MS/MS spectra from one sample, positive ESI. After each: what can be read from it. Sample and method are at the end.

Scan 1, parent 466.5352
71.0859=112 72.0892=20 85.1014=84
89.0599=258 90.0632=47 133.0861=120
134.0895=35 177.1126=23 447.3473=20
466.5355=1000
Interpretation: Ion formula probably C32H68N+. Eluted at 13.5 min.

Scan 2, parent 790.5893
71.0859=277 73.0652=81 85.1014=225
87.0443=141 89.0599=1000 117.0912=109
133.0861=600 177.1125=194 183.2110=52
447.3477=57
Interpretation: Ion C39H84NO14+, likely [M+NH4]+ of C39H80O14; structure open. Estimated probability 0.88. Eluted at 13.4 min.
Annotated peaks: 71.0859 C5H11+; 73.0652 C4H9O+; 85.1014 C6H13+; 87.0443 C4H7O2+; 89.0599 C4H9O2+; 117.0912 C6H13O2+; 133.0861 C6H13O3+; 177.1125 C8H17O4+; 183.2110 C13H27+
Ranked candidates for C39H80O14 [M+NH4]+: 26% CCCCCCCCCCCCCOCCOCCOCCOCCOCCOCCOCCOCCOCCOCCOCCOCCOCCO; 5% CC(C)CCCCCCCCCCOCCOCCOCCOCCOCCOCCOCCOCCOCCOCCOCCOCCOCCO; 69% something else

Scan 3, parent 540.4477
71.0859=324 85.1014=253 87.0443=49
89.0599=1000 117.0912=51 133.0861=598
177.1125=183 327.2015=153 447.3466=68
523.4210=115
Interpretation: Tentatively CCCCCCCCCCCCCCOCCOCCOCCOCCOCCOCCOCCO or a related isomer (C28H58O8, [M+NH4]+). Estimated probability 0.53. Eluted at 13.9 min.
Annotated peaks: 71.0859 C5H11+; 85.1014 C6H13+; 87.0443 C4H7O2+; 117.0912 C6H13O2+; 327.2015 C14H31O8+; 523.4210 C28H59O8+
Ranked candidates for C28H58O8 [M+NH4]+: 53% CCCCCCCCCCCCCCOCCOCCOCCOCCOCCOCCOCCO; 47% something else

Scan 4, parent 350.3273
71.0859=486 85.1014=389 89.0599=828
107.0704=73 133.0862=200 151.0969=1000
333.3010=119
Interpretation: Tentatively 2-[2-(2-tridecoxyethoxy)ethoxy]ethanol, CCCCCCCCCCCCCOCCOCCOCCO or a related isomer (C19H40O4, [M+NH4]+). Likely class: Organooxygen compounds. Estimated probability 0.57. Eluted at 13.5 min.
Annotated peaks: 71.0859 C5H11+; 85.1014 C6H13+; 107.0704 C4H11O3+; 151.0969 C6H15O4+; 333.3010 C19H41O4+
Ranked candidates for C19H40O4 [M+NH4]+: 57% 2-[2-(2-tridecoxyethoxy)ethoxy]ethanol, CCCCCCCCCCCCCOCCOCCOCCO; 7% 2-[2-[2-(11-methyldodecoxy)ethoxy]ethoxy]ethanol, CC(C)CCCCCCCCCCOCCOCCOCCO; 36% something else

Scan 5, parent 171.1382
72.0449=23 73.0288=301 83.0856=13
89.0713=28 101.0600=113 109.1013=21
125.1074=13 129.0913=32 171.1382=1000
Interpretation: Tentatively the lipid FA 10:1 (C10H18O2, [M+H]+). Estimated probability 0.53. Eluted at 13.8 min.
Annotated peaks: 73.0288 C3H5O2+; 83.0856 C6H11+; 101.0600 C5H9O2+; 109.1013 C8H13+; 129.0913 C7H13O2+; 171.1382 precursor

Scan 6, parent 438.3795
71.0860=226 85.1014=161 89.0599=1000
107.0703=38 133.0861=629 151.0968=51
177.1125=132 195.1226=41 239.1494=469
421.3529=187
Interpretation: Ion C23H52NO6+, likely [M+NH4]+ of C23H48O6; structure open. Likely class: Organooxygen compounds. Estimated probability 0.89. Eluted at 13.8 min.
Annotated peaks: 71.0860 C5H11+; 85.1014 C6H13+; 151.0968 C6H15O4+; 195.1226 C8H19O5+; 239.1494 C10H23O6+; 421.3529 C23H49O6+
Ranked candidates for C23H48O6 [M+NH4]+: 30% 2-[2-[2-[2-(2-tridecoxyethoxy)ethoxy]ethoxy]ethoxy]ethanol, CCCCCCCCCCCCCOCCOCCOCCOCCOCCO; 7% CCCCCCCCCCCC(C)OCCOCCOCCOCCOCCO (in silico); 63% something else

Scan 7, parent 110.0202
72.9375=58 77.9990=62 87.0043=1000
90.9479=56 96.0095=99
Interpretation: Likely magnesium adduct ion: MgC2H4N3O+. Estimated probability 0.92. Eluted at 13.7 min.

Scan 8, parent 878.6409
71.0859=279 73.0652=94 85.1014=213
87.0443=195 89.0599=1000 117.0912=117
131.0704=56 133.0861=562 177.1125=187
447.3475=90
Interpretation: Tentatively CCCCCCCCCCCCCOCCOCCOCCOCCOCCOCCOCCOCCOCCOCCOCCOCCOCCOCCOCCO or a related isomer (C43H88O16, [M+NH4]+). Estimated probability 0.51. Eluted at 13.4 min.
Annotated peaks: 71.0859 C5H11+; 73.0652 C4H9O+; 85.1014 C6H13+; 87.0443 C4H7O2+; 89.0599 C4H9O2+; 117.0912 C6H13O2+; 131.0704 C6H11O3+; 133.0861 C6H13O3+; 177.1125 C8H17O4+; 447.3475 C28H47O4+
Ranked candidates for C43H88O16 [M+NH4]+: 28% CCCCCCCCCCCCCOCCOCCOCCOCCOCCOCCOCCOCCOCCOCCOCCOCCOCCOCCOCCO; 7% CC(C)CCCCCCCCCCOCCOCCOCCOCCOCCOCCOCCOCCOCCOCCOCCOCCOCCOCCOCCO; 65% something else

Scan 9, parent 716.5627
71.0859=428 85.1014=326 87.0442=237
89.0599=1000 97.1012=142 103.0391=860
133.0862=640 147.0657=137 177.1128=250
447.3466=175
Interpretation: By mass alone: 147.0657 C6H11O4+, 133.0862 C6H13O3+, 103.0391 C4H7O3+, 97.1012 C7H13+, 89.0599 C4H9O2+, 87.0442 C4H7O2+, 85.1014 C6H13+, 71.0859 C5H11+. Eluted at 14.2 min.

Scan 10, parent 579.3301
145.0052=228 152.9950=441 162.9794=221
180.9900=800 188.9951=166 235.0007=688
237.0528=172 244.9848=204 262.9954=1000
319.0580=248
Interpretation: Ion formula probably C28H52O10P+. Estimated probability 0.67. Eluted at 13.7 min.
Annotated peaks: 145.0052 C5H6O3P+; 152.9950 C3H6O5P+; 162.9794 C4H4O5P+; 180.9900 C4H6O6P+; 188.9951 C6H6O5P+; 235.0007 C7H8O7P+; 237.0528 C8H14O6P+; 244.9848 C8H6O7P+; 262.9954 C8H8O8P+

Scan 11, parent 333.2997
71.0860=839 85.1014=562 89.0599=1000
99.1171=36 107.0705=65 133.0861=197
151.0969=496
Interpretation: Tentatively 2-[2-(2-tridecoxyethoxy)ethoxy]ethanol, CCCCCCCCCCCCCOCCOCCOCCO or a related isomer (C19H40O4, [M+H]+). Estimated probability 0.62. Eluted at 13.4 min.
Annotated peaks: 71.0860 C5H11+; 85.1014 C6H13+; 107.0705 C4H11O3+; 151.0969 C6H15O4+
Ranked candidates for C19H40O4 [M+H]+: 62% 2-[2-(2-tridecoxyethoxy)ethoxy]ethanol, CCCCCCCCCCCCCOCCOCCOCCO; 4% 2-[2-[2-(11-methyldodecoxy)ethoxy]ethoxy]ethanol, CC(C)CCCCCCCCCCOCCOCCOCCO; 34% something else

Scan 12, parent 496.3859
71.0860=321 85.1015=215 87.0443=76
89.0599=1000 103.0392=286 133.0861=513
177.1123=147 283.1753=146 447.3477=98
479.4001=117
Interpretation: Ion C25H54NO8+, likely [M+NH4]+ of C25H50O8; structure open. Estimated probability 0.87. Eluted at 14.3 min.
Annotated peaks: 71.0860 C5H11+; 85.1015 C6H13+; 87.0443 C4H7O2+; 89.0599 C4H9O2+; 103.0392 C4H7O3+; 133.0861 C6H13O3+; 177.1123 C8H17O4+; 283.1753 C12H27O7+
Ranked candidates for C25H50O8 [M+NH4]+: 15% CCCCCCCCCCCCCOCCOCCOCCOCCOCCOCC(=O)O; 6% CCCCCCCCCCCCCOC(=O)COCCOCCOCCOCCOCCO (in silico); 79% something else

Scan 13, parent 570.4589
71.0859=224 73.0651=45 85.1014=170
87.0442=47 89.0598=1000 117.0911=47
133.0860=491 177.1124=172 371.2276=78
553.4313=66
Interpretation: Tentatively CCCCCCCCCCCCCOCCOCCOCCOCCOCCOCCOCCOCCO or a related isomer (C29H60O9, [M+NH4]+). Estimated probability 0.52. Eluted at 13.8 min.
Annotated peaks: 71.0859 C5H11+; 73.0651 C4H9O+; 85.1014 C6H13+; 87.0442 C4H7O2+; 89.0598 C4H9O2+; 117.0911 C6H13O2+; 133.0860 C6H13O3+; 177.1124 C8H17O4+; 371.2276 C16H35O9+; 553.4313 C29H61O9+
Ranked candidates for C29H60O9 [M+NH4]+: 41% CCCCCCCCCCCCCOCCOCCOCCOCCOCCOCCOCCOCCO; 10% CC(C)CCCCCCCCCCOCCOCCOCCOCCOCCOCCOCCOCCO; 49% something else

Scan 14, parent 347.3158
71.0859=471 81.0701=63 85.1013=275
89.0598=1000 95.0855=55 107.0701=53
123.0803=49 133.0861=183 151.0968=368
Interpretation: Likely 2-[2-(2-tetradecoxyethoxy)ethoxy]ethanol, CCCCCCCCCCCCCCOCCOCCOCCO or a close isomer (C20H42O4, [M+H]+). Likely class: Organooxygen compounds. Estimated probability 0.70. Eluted at 14.0 min.
Annotated peaks: 71.0859 C5H11+; 81.0701 C6H9+; 85.1013 C6H13+; 95.0855 C7H11+; 107.0701 C4H11O3+; 123.0803 C8H11O+; 151.0968 C6H15O4+
Ranked candidates for C20H42O4 [M+H]+: 70% 2-[2-(2-tetradecoxyethoxy)ethoxy]ethanol, CCCCCCCCCCCCCCOCCOCCOCCO; 30% something else

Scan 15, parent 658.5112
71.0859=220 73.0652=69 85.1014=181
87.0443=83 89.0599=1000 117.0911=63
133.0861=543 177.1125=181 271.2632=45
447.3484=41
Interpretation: Tentatively C13-Alcohol-10-ethoxylate, CCCCCCCCCCCCCOCCOCCOCCOCCOCCOCCOCCOCCOCCOCCO or a related isomer (C33H68O11, [M+NH4]+). Likely class: Organooxygen compounds. Estimated probability 0.52. Eluted at 13.7 min.
Annotated peaks: 71.0859 C5H11+; 73.0652 C4H9O+; 85.1014 C6H13+; 87.0443 C4H7O2+; 89.0599 C4H9O2+; 117.0911 C6H13O2+; 133.0861 C6H13O3+; 177.1125 C8H17O4+; 271.2632 C17H35O2+
Ranked candidates for C33H68O11 [M+NH4]+: 38% C13-Alcohol-10-ethoxylate, CCCCCCCCCCCCCOCCOCCOCCOCCOCCOCCOCCOCCOCCOCCO; 4% CC(C)CCCCCCCCCCOCCOCCOCCOCCOCCOCCOCCOCCOCCOCCO; 58% something else

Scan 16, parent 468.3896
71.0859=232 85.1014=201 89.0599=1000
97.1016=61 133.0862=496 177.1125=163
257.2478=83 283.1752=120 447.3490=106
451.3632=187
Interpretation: Tentatively Hexaethylene glycol monododecyl ether, CCCCCCCCCCCCOCCOCCOCCOCCOCCOCCO or a related isomer (C24H50O7, [M+NH4]+). Estimated probability 0.55. Eluted at 13.4 min.
Annotated peaks: 71.0859 C5H11+; 85.1014 C6H13+; 97.1016 C7H13+; 257.2478 C16H33O2+; 283.1752 C12H27O7+; 451.3632 C24H51O7+
Ranked candidates for C24H50O7 [M+NH4]+: 55% Hexaethylene glycol monododecyl ether, CCCCCCCCCCCCOCCOCCOCCOCCOCCOCCO; 45% something else

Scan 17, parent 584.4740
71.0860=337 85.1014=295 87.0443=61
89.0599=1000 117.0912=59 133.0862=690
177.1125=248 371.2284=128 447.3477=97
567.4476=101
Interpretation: Tentatively CCCCCCCCCCCCCCOCCOCCOCCOCCOCCOCCOCCOCCO or a related isomer (C30H62O9, [M+NH4]+). Estimated probability 0.57. Eluted at 13.7 min.
Annotated peaks: 71.0860 C5H11+; 85.1014 C6H13+; 87.0443 C4H7O2+; 89.0599 C4H9O2+; 117.0912 C6H13O2+; 133.0862 C6H13O3+; 177.1125 C8H17O4+; 371.2284 C16H35O9+; 567.4476 C30H63O9+
Ranked candidates for C30H62O9 [M+NH4]+: 57% CCCCCCCCCCCCCCOCCOCCOCCOCCOCCOCCOCCOCCO; 43% something else

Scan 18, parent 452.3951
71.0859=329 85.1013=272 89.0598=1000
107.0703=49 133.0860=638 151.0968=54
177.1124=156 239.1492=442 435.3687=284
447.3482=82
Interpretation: Likely CCCCCCCCCCCCCCOCCOCCOCCOCCOCCO or a close isomer (C24H50O6, [M+NH4]+). Estimated probability 0.72. Eluted at 14.0 min.
Annotated peaks: 71.0859 C5H11+; 85.1013 C6H13+; 107.0703 C4H11O3+; 151.0968 C6H15O4+; 239.1492 C10H23O6+; 435.3687 C24H51O6+
Ranked candidates for C24H50O6 [M+NH4]+: 72% CCCCCCCCCCCCCCOCCOCCOCCOCCOCCO; 28% something else

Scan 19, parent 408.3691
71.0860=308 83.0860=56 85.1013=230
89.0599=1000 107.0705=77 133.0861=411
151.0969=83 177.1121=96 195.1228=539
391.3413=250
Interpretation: Tentatively 2-[2-[2-(2-tetradecoxyethoxy)ethoxy]ethoxy]ethanol, CCCCCCCCCCCCCCOCCOCCOCCOCCO or a related isomer (C22H46O5, [M+NH4]+). Estimated probability 0.62. Eluted at 14.1 min.
Annotated peaks: 71.0860 C5H11+; 83.0860 C6H11+; 85.1013 C6H13+; 107.0705 C4H11O3+; 151.0969 C6H15O4+; 195.1228 C8H19O5+; 391.3413 C22H47O5+
Ranked candidates for C22H46O5 [M+NH4]+: 62% 2-[2-[2-(2-tetradecoxyethoxy)ethoxy]ethoxy]ethanol, CCCCCCCCCCCCCCOCCOCCOCCOCCO; 38% something else

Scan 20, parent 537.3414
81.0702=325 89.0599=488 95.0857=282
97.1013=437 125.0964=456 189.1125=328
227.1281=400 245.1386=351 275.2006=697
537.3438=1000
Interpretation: Candidate ion formulas, none certain: C30H49O8+ 0.54. Under C30H49O8+: assigned ions: 275.2006 C18H27O2+, 245.1386 C12H21O5+, 227.1281 C12H19O4+, 189.1125 C9H17O4+, 125.0964 C8H13O+, 97.1013 C7H13+, 95.0857 C7H11+, 81.0702 C6H9+. Eluted at 13.5 min.

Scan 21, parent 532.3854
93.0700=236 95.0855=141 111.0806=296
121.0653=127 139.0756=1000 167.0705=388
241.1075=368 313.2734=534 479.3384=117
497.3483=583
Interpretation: Ion formula probably C28H54NO8+. Eluted at 14.2 min.
Annotated peaks: 93.0700 C7H9+; 95.0855 C7H11+; 111.0806 C7H11O+; 121.0653 C8H9O+; 139.0756 C8H11O2+; 167.0705 C9H11O3+; 241.1075 C12H17O5+; 313.2734 C19H37O3+; 479.3384 C28H47O6+; 497.3483 C28H49O7+

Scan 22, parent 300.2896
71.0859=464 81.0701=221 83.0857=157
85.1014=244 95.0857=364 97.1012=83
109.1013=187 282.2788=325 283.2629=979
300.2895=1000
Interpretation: Likely Palmitoylethanolamide, CCCCCCCCCCCCCCCC(=O)NCCO or a close isomer (C18H37NO2, [M+H]+). Estimated probability 0.75. Eluted at 13.8 min.
Annotated peaks: 71.0859 C5H11+; 81.0701 C6H9+; 83.0857 C6H11+; 85.1014 C6H13+; 95.0857 C7H11+; 97.1012 C7H13+; 109.1013 C8H13+; 282.2788 C18H36NO+; 283.2629 C18H35O2+; 300.2895 precursor
Ranked candidates for C18H37NO2 [M+H]+: 75% Palmitoylethanolamide, CCCCCCCCCCCCCCCC(=O)NCCO; 4% 2-aminoethyl hexadecanoate, CCCCCCCCCCCCCCCC(=O)OCCN; 21% something else

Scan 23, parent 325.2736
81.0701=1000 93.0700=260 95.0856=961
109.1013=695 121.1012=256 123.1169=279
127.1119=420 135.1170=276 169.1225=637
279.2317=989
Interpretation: Ion C20H37O3+, likely [M+H]+ of C20H36O3; structure open. Likely class: Fatty Acyls. Estimated probability 0.87. Eluted at 14.0 min.
Annotated peaks: 81.0701 C6H9+; 93.0700 C7H9+; 95.0856 C7H11+; 109.1013 C8H13+; 121.1012 C9H13+; 123.1169 C9H15+; 127.1119 C8H15O+; 135.1170 C10H15+; 169.1225 C10H17O2+; 279.2317 C18H31O2+

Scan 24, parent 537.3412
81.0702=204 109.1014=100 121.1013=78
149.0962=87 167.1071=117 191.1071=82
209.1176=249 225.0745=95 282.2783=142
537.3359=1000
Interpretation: By mass alone: 167.1071 C10H15O2+, 149.0962 C10H13O+, 121.1013 C9H13+, 109.1014 C8H13+, 81.0702 C6H9+. Eluted at 14.1 min.

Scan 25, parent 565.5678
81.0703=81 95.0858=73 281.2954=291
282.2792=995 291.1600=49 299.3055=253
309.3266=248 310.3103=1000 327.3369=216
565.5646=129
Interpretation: Likely N-[2-(hexadecanoylamino)ethyl]octadecanamide, CCCCCCCCCCCCCCCCCC(=O)NCCNC(=O)CCCCCCCCCCCCCCC or a close isomer (C36H72N2O2, [M+H]+). Estimated probability 0.72. Eluted at 14.2 min.
Annotated peaks: 81.0703 C6H9+; 95.0858 C7H11+; 281.2954 C18H37N2+; 282.2792 C18H36NO+; 299.3055 C18H39N2O+; 309.3266 C20H41N2+; 310.3103 C20H40NO+; 327.3369 C20H43N2O+; 565.5646 precursor
Ranked candidates for C36H72N2O2 [M+H]+: 72% N-[2-(hexadecanoylamino)ethyl]octadecanamide, CCCCCCCCCCCCCCCCCC(=O)NCCNC(=O)CCCCCCCCCCCCCCC; 28% something else

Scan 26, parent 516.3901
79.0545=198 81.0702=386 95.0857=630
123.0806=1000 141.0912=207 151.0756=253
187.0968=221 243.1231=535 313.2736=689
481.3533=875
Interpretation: Ion formula probably C28H54NO7+. Eluted at 14.3 min.
Annotated peaks: 79.0545 C6H7+; 81.0702 C6H9+; 95.0857 C7H11+; 123.0806 C8H11O+; 141.0912 C8H13O2+; 151.0756 C9H11O2+; 187.0968 C9H15O4+; 243.1231 C12H19O5+; 313.2736 C19H37O3+; 481.3533 C28H49O6+

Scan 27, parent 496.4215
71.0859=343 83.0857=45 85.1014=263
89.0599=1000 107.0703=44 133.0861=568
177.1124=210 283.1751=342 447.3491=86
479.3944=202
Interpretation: Tentatively 3,6,9,12,15,18-Hexaoxadotriacontan-1-ol, CCCCCCCCCCCCCCOCCOCCOCCOCCOCCOCCO or a related isomer (C26H54O7, [M+NH4]+). Estimated probability 0.57. Eluted at 13.8 min.
Annotated peaks: 71.0859 C5H11+; 83.0857 C6H11+; 85.1014 C6H13+; 107.0703 C4H11O3+; 283.1751 C12H27O7+; 479.3944 C26H55O7+
Ranked candidates for C26H54O7 [M+NH4]+: 57% 3,6,9,12,15,18-Hexaoxadotriacontan-1-ol, CCCCCCCCCCCCCCOCCOCCOCCOCCOCCOCCO; 43% something else

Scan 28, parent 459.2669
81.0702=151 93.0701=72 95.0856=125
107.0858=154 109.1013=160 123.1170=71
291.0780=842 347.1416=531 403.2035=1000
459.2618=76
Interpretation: Ion formula probably C27H40O4P+. Estimated probability 0.54. Eluted at 14.2 min.
Annotated peaks: 81.0702 C6H9+; 93.0701 C7H9+; 95.0856 C7H11+; 107.0858 C8H11+; 109.1013 C8H13+; 123.1170 C9H15+; 291.0780 C15H16O4P+; 347.1416 C19H24O4P+; 403.2035 C23H32O4P+; 459.2618 precursor

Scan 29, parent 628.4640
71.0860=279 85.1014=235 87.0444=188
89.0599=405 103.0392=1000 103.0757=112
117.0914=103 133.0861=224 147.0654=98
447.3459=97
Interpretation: Tentatively CCCCCCCCCCCCCOCCOCCOCCOCCOCCOCCOCCOCCOCC(=O)O or a related isomer (C31H62O11, [M+NH4]+). Estimated probability 0.55. Eluted at 14.3 min.
Annotated peaks: 71.0860 C5H11+; 85.1014 C6H13+; 87.0444 C4H7O2+; 89.0599 C4H9O2+; 103.0392 C4H7O3+; 103.0757 C5H11O2+; 117.0914 C6H13O2+; 133.0861 C6H13O3+; 147.0654 C6H11O4+
Ranked candidates for C31H62O11 [M+NH4]+: 55% CCCCCCCCCCCCCOCCOCCOCCOCCOCCOCCOCCOCCOCC(=O)O; 45% something else

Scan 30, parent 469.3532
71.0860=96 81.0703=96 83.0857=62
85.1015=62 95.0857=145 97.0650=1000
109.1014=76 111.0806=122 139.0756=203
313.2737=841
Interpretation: Ion formula probably C27H49O6+. The call may need more than this one scan. Estimated probability 0.62. Eluted at 14.1 min.
Annotated peaks: 71.0860 C5H11+; 81.0703 C6H9+; 83.0857 C6H11+; 85.1015 C6H13+; 95.0857 C7H11+; 97.0650 C6H9O+; 109.1014 C8H13+; 111.0806 C7H11O+; 139.0756 C8H11O2+; 313.2737 C19H37O3+

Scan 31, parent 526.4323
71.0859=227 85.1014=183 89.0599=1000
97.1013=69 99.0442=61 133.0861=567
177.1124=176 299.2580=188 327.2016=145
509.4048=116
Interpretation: Ion C27H60NO8+, likely [M+NH4]+ of C27H56O8; structure open. Estimated probability 0.88. Eluted at 13.9 min.
Annotated peaks: 71.0859 C5H11+; 85.1014 C6H13+; 97.1013 C7H13+; 99.0442 C5H7O2+; 327.2016 C14H31O8+; 509.4048 C27H57O8+
Ranked candidates for C27H56O8 [M+NH4]+: 11% CCCCCCCCCCCCCOCCOCCOCCOCCOCCOCCOCCO; 7% CC(C)CCCCCCCCCCOCCOCCOCCOCCOCCOCCOCCO; 82% something else

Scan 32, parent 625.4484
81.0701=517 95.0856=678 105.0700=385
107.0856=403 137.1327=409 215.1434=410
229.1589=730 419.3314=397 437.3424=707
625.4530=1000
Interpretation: By mass alone: 137.1327 C10H17+, 107.0856 C8H11+, 105.0700 C8H9+, 95.0856 C7H11+, 81.0701 C6H9+. Eluted at 13.9 min.

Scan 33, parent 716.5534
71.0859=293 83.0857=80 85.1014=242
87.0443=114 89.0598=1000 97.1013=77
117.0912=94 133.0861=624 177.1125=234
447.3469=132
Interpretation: Tentatively CCCCCCCCCCCCCCOCCOCCOCCOCCOCCOCCOCCOCCOCCOCCOCCO or a related isomer (C36H74O12, [M+NH4]+). Estimated probability 0.66. Eluted at 13.8 min.
Annotated peaks: 71.0859 C5H11+; 83.0857 C6H11+; 85.1014 C6H13+; 87.0443 C4H7O2+; 89.0598 C4H9O2+; 97.1013 C7H13+; 117.0912 C6H13O2+; 133.0861 C6H13O3+; 177.1125 C8H17O4+
Ranked candidates for C36H74O12 [M+NH4]+: 66% CCCCCCCCCCCCCCOCCOCCOCCOCCOCCOCCOCCOCCOCCOCCOCCO; 34% something else

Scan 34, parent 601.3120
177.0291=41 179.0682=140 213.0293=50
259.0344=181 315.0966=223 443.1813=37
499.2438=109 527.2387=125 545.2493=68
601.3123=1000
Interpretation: Ion C28H51NaO10P+, likely [M+Na]+ of C28H51O10P; structure open. Estimated probability 0.83. Eluted at 13.7 min.
Annotated peaks: 177.0291 C4H11NaO4P+; 179.0682 C8H12NaO3+; 213.0293 C7H11NaO4P+; 259.0344 C8H13NaO6P+; 315.0966 C12H21NaO6P+; 443.1813 C19H33NaO8P+; 499.2438 C23H41NaO8P+; 527.2387 C24H41NaO9P+; 545.2493 C24H43NaO10P+; 601.3123 precursor

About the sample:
Organism: Solanum lycopersicum
Instrument: Q Exactive
Preparation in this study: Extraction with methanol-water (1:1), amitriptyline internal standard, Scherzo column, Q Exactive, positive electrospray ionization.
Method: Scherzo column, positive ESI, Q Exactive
Extract: methanol-water (1:1)
Material: Locular Tissue
Data set: Tomato Endophyte Positive Mode
